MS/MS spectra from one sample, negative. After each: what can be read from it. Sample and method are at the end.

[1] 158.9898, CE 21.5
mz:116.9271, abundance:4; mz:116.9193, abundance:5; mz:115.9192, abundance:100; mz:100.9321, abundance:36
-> Reads as inorganic or metal-containing ion. The spectrum may be mixed. Eluted at 1966 s.

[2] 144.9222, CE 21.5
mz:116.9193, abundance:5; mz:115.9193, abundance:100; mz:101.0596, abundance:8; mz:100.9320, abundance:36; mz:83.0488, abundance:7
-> Reads as inorganic or metal-containing ion. Eluted at 1966 s.

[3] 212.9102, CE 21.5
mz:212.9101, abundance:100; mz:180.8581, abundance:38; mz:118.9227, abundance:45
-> Reads as inorganic or metal-containing ion. Eluted at 1966 s.

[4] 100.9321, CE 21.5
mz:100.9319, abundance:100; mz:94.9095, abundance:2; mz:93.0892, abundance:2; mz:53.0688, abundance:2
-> Reads as inorganic or metal-containing ion. A better scan would help confirm this. Eluted at 1966 s.

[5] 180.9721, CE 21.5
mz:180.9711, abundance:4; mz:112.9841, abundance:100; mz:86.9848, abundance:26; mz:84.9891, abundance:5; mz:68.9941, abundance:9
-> Reads as inorganic or metal-containing ion. Eluted at 1966 s.

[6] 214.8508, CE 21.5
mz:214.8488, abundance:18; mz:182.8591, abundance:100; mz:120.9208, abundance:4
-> Reads as inorganic or metal-containing ion. A better scan would help confirm this. The spectrum may be mixed. Eluted at 1967 s.

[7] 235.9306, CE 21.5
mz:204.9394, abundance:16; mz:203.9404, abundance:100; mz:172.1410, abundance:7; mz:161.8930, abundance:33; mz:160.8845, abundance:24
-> Reads as inorganic or metal-containing ion. The spectrum may be mixed. Eluted at 1967 s.

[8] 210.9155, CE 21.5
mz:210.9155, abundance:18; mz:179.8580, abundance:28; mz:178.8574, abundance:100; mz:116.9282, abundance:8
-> Reads as inorganic or metal-containing ion. The spectrum may be mixed. Eluted at 1967 s.

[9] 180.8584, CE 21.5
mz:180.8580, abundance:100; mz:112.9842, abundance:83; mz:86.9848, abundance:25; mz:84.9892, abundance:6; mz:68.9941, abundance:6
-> Reads as inorganic or metal-containing ion. The spectrum may be mixed. Eluted at 1968 s.

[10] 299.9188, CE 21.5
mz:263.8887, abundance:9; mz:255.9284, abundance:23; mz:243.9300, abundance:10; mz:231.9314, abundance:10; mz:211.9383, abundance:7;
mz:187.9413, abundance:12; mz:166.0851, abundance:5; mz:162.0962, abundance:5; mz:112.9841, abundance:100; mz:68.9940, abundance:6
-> Reads as inorganic or metal-containing ion. The spectrum may be mixed. Eluted at 1968 s.

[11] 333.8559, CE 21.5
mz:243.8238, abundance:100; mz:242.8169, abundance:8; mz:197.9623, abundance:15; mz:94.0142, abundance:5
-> Reads as inorganic or metal-containing ion. A better scan would help confirm this. Eluted at 1968 s.

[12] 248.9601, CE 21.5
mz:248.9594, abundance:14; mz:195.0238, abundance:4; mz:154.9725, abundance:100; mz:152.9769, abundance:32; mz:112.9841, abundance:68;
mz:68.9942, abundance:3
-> Reads as inorganic or metal-containing ion. Eluted at 1969 s.

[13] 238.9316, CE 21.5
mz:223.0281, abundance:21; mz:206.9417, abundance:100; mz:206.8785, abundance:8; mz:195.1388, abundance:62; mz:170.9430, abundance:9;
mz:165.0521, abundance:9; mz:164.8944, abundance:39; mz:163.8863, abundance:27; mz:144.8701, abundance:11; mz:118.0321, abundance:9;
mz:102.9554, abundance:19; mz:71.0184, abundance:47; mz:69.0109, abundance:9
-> Reads as inorganic or metal-containing ion. Eluted at 1969 s.

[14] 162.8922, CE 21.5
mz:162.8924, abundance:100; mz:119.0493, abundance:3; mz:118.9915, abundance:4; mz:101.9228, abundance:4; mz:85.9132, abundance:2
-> Reads as inorganic or metal-containing ion. A better scan would help confirm this. Eluted at 1969 s.

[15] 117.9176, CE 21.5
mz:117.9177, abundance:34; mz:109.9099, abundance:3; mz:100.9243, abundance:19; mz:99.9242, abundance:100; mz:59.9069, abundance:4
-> Reads as inorganic or metal-containing ion. A better scan would help confirm this. The spectrum may be mixed. Eluted at 1969 s.

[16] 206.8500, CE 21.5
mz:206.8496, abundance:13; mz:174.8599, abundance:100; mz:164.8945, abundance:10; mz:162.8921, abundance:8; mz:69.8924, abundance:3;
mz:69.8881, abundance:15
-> Reads as inorganic or metal-containing ion. Eluted at 1970 s.

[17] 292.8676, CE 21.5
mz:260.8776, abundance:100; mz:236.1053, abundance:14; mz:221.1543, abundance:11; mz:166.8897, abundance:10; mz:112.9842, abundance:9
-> Reads as inorganic or metal-containing ion. Eluted at 1970 s.

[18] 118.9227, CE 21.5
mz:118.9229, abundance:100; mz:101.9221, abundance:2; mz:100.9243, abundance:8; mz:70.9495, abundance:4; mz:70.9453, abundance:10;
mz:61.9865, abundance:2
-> Reads as inorganic or metal-containing ion. The spectrum may be mixed. Eluted at 1970 s.

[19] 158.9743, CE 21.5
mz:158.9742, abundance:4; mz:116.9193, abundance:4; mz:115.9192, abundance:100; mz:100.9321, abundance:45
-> Reads as inorganic or metal-containing ion. Eluted at 1971 s.

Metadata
Organism: Solanum lycopersicum
Mass spectrometer: Thermo Q Exactive Plus Orbitrap
Extract: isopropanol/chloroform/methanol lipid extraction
Treatment: control (no waterlogging)
Strain: Moneymaker
Material: roots
Method: C30 reversed phase, negative mode
Title: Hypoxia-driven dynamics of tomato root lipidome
